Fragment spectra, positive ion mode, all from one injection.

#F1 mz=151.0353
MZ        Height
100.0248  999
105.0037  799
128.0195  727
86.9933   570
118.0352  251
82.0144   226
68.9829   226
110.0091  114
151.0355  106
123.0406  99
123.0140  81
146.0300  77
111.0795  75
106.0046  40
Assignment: Likely magnesium adduct ion: MgC5H7N2O2+. Estimated probability 0.79. It comes off at 16.7 min. CE 55.

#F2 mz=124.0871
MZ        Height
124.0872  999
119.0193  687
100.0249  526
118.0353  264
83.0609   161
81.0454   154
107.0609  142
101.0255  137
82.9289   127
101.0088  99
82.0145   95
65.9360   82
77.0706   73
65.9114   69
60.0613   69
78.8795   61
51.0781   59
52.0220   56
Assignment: The ion is C6H10N3+. A better scan would help confirm this. Much of the strong signal is not assigned to this ion. The spectrum may be mixed. It comes off at 16.7 min. CE 55.

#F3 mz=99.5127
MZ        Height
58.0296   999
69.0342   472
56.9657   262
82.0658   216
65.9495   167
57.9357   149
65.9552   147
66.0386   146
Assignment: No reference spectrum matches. Formula: undetermined. The spectrum may be mixed. It comes off at 16.7 min. CE 55.

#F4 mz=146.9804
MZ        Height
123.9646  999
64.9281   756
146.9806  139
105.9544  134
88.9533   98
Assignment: Reads as inorganic or metal-containing ion. Estimated probability 0.80. It comes off at 16.7 min. CE 55.

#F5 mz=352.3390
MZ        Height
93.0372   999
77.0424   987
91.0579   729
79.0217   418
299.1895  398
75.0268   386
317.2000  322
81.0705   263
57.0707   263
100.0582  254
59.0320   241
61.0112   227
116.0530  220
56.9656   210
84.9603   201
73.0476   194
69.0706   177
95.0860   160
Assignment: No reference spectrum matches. Formula: undetermined. Small ions: 95.0860 C7H11+, 81.0705 C6H9+, 69.0706 C5H9+. It comes off at 16.8 min. CE 55.

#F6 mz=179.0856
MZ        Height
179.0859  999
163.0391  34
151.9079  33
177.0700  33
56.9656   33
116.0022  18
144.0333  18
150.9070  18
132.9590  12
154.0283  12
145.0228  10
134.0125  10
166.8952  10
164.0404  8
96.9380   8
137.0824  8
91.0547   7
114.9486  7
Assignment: Ion formula probably C14H11+. A better scan would help confirm this. It comes off at 16.8 min. CE 55.

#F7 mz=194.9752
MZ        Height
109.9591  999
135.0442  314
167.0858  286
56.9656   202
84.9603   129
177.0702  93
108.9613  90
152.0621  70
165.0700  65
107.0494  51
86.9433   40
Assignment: Reads as inorganic or metal-containing ion. A better scan would help confirm this. Estimated probability 0.78. It comes off at 16.8 min. CE 55.

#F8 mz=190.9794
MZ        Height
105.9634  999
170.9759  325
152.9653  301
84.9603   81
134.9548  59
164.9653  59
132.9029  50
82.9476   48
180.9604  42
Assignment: Reads as inorganic or metal-containing ion. Estimated probability 0.80. It comes off at 16.8 min. CE 55.

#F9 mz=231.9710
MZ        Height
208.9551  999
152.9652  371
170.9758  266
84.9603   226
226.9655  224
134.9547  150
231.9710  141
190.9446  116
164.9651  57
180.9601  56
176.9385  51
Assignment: Reads as inorganic or metal-containing ion. Estimated probability 0.80. It comes off at 16.8 min. CE 55.

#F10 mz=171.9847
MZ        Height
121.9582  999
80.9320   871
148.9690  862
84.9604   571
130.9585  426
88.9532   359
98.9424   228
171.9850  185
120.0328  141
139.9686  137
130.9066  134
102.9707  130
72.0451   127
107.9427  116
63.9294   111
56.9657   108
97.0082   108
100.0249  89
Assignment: Reads as inorganic or metal-containing ion. Estimated probability 0.80. It comes off at 16.8 min. CE 55.

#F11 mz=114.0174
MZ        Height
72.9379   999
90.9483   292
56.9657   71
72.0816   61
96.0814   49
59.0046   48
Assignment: Reads as inorganic or metal-containing ion. A better scan would help confirm this. Estimated probability 0.78. The spectrum may be mixed. It comes off at 16.8 min. CE 55.

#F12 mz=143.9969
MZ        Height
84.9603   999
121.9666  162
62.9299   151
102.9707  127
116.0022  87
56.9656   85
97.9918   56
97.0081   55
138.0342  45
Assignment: Reads as inorganic or metal-containing ion. Estimated probability 0.80. It comes off at 16.8 min. CE 55.

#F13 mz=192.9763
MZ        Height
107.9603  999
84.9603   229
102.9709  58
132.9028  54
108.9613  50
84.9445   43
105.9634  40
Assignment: Reads as inorganic or metal-containing ion. Estimated probability 0.80. It comes off at 16.8 min. CE 55.

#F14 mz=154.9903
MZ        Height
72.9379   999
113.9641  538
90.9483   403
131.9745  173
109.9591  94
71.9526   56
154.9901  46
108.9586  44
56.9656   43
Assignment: Reads as inorganic or metal-containing ion. Estimated probability 0.80. The spectrum may be mixed. It comes off at 16.8 min. CE 55.

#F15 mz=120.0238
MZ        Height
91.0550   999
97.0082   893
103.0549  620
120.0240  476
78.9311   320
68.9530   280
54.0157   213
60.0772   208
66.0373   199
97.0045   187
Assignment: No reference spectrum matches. Formula: undetermined. The spectrum may be mixed. It comes off at 16.8 min. CE 55.

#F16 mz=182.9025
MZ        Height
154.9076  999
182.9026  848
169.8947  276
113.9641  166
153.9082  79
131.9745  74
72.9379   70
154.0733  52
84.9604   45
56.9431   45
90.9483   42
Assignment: Reads as inorganic or metal-containing ion. Estimated probability 0.80. It comes off at 16.8 min. CE 55.

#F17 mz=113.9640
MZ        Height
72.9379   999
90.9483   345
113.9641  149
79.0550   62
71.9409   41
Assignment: Reads as inorganic or metal-containing ion. Estimated probability 0.80. The spectrum may be mixed. It comes off at 16.8 min. CE 55.

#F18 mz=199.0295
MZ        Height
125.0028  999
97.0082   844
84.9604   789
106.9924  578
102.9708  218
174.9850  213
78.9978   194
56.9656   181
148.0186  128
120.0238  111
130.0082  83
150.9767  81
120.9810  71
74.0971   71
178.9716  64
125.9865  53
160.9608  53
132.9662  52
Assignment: Likely calcium adduct ion: CaC8H7N4+. Estimated probability 0.72. It comes off at 16.8 min. CE 55.

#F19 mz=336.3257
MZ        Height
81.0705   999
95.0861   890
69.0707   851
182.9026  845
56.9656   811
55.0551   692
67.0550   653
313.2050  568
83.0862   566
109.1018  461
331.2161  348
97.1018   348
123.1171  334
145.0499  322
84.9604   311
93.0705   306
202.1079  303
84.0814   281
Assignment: Ion formula probably C22H42NO+. Estimated probability 0.76. It comes off at 16.8 min. CE 55.
Peak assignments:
55.0551 = C4H7+
67.0550 = C5H7+
69.0707 = C5H9+
81.0705 = C6H9+
83.0862 = C6H11+
93.0705 = C7H9+
95.0861 = C7H11+
97.1018 = C7H13+
109.1018 = C8H13+
123.1171 = C9H15+

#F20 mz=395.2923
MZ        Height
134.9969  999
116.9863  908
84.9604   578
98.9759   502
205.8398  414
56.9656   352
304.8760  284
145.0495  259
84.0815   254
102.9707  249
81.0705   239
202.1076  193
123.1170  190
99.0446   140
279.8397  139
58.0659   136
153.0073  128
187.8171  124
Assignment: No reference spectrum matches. Formula: undetermined. Small ions: 123.1170 C9H15+, 99.0446 C5H7O2+, 84.0815 C5H10N+, 81.0705 C6H9+. Commonly read as 84.0815 (lysine or pipecolate immonium), though other structures fit. It comes off at 16.9 min. CE 55.

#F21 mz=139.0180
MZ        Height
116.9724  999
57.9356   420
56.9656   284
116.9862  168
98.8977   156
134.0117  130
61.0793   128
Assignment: Reads as inorganic or metal-containing ion. Estimated probability 0.80. The spectrum may be mixed. It comes off at 16.9 min. CE 55.

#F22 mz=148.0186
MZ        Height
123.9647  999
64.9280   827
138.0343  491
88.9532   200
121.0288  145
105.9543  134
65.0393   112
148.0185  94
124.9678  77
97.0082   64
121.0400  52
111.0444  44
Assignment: Reads as inorganic or metal-containing ion. Estimated probability 0.80. It comes off at 16.9 min. CE 55.

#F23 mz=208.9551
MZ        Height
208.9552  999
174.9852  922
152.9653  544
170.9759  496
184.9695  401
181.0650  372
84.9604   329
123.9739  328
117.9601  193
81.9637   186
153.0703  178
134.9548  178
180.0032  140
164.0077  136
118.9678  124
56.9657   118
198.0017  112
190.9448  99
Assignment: Reads as inorganic or metal-containing ion. Estimated probability 0.80. It comes off at 16.9 min. CE 55.

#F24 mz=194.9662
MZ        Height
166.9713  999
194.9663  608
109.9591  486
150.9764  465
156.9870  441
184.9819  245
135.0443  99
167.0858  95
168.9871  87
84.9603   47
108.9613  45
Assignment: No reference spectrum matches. Formula: undetermined. Neutral losses: CO to 166.9713, CO2 to 150.9764. It comes off at 16.9 min. CE 55.

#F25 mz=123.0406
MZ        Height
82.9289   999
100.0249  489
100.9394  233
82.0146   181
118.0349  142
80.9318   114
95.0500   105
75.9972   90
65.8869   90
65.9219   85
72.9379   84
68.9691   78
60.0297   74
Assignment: Likely magnesium adduct ion: MgC4H7N2O+. A better scan would help confirm this. Estimated probability 0.87. It comes off at 16.9 min. CE 55.

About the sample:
Species: Bacteroides thetaiotaomicron
MS platform: Thermo Q-Exactive HF
Preparation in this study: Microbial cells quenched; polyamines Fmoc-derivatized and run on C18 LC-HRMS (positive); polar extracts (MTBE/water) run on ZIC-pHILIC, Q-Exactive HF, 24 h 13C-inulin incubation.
Method: Fmoc-derivatization-LC-HRMS
Strain: ATCC 29148
Material: microbial cells
Time: 24 h
Treatment: 13C-labelled inulin tracer
Data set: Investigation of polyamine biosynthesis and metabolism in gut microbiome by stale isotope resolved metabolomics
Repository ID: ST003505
